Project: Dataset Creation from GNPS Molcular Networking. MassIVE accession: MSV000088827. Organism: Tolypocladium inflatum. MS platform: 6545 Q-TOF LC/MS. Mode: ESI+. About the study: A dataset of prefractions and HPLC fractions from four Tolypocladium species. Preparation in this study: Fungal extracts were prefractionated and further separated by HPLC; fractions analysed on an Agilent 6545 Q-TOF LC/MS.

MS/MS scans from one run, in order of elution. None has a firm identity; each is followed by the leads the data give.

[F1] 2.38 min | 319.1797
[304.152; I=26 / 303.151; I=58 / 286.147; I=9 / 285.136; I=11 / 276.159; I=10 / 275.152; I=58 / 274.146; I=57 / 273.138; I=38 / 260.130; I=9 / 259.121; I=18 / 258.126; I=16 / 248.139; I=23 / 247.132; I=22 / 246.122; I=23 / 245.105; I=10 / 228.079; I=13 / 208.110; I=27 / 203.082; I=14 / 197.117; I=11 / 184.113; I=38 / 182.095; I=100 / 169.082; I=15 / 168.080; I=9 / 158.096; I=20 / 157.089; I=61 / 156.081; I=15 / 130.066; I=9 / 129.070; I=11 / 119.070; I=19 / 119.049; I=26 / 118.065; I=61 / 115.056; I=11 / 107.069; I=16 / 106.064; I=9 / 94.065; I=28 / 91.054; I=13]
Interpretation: Tentative composition C21H23N2O+. This scan alone may not settle the call.

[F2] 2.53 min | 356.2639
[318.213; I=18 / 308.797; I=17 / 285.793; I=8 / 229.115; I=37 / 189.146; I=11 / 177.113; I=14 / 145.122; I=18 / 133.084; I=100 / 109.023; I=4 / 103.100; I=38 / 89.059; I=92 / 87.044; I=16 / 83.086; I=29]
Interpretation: Fragments with one fitting formula: 87.044 C4H7O2+, 83.086 C6H11+. No confident formula. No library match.

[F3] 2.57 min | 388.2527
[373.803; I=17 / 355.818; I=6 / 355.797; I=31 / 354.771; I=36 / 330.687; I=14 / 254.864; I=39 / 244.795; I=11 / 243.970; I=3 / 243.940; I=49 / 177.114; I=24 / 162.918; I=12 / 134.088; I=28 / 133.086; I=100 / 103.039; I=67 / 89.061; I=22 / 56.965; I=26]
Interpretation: [M+NH4]+ of C16H34O9, probably Octaethylene glycol, OCCOCCOCCOCCOCCOCCOCCOCCO. Some main peaks are unassigned, so the spectrum may be mixed.
